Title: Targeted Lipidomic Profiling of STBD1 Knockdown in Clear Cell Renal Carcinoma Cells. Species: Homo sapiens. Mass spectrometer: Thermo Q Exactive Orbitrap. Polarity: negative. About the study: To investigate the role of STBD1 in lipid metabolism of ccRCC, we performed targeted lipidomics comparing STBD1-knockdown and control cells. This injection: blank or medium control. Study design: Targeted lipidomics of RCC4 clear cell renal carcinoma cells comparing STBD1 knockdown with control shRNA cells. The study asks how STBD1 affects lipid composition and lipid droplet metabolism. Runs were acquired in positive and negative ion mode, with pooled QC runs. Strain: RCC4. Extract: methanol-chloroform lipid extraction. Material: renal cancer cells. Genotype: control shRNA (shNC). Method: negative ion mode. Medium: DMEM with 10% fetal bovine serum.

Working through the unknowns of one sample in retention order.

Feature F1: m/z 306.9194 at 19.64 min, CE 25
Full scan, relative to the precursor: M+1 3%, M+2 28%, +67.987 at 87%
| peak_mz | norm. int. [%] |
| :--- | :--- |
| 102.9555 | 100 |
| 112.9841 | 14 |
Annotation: Likely inorganic or metal-containing ion. Confidence 0.65.

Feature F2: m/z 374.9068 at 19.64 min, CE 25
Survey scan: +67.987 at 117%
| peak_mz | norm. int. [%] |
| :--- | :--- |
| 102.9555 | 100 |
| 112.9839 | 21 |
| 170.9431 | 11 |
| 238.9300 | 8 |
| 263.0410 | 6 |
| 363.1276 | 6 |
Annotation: Reads as salt cluster ion (C5H5O10ClNa5-). Confidence 0.97.

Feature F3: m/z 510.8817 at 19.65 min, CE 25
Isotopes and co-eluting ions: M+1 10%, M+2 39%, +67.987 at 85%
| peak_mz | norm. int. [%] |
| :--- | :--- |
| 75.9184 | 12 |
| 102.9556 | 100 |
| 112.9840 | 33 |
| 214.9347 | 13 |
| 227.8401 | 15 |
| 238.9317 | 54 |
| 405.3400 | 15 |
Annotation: Likely inorganic or metal-containing ion. Confidence 0.80.

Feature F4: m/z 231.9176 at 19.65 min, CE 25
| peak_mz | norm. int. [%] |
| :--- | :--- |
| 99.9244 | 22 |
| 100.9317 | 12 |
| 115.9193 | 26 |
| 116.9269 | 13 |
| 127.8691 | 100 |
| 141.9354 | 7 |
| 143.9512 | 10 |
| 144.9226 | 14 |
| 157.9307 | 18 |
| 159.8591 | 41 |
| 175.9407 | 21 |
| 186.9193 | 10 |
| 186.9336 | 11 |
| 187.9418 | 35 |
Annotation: Likely inorganic or metal-containing ion. Confidence 0.80. The spectrum may be mixed.

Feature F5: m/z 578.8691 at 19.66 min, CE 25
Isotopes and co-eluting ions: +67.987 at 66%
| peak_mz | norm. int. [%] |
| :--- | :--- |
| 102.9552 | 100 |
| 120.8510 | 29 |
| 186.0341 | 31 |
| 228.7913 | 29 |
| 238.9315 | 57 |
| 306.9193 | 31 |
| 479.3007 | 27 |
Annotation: Likely inorganic or metal-containing ion. Confidence 0.65.

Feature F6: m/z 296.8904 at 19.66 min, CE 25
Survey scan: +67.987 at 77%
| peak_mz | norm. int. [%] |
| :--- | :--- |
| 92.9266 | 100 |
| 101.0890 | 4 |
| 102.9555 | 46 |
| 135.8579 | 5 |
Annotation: Reads as salt cluster ion (C3H3O6Cl2Na4-). Confidence 0.94.

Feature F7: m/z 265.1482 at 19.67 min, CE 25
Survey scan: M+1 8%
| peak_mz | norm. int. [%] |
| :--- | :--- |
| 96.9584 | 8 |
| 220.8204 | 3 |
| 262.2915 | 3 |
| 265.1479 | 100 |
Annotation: Ion formula probably C12H25O4S-.

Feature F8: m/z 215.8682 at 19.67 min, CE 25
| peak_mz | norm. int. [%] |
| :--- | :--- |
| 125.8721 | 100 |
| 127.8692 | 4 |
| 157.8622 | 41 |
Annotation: Likely inorganic or metal-containing ion. Confidence 0.80.
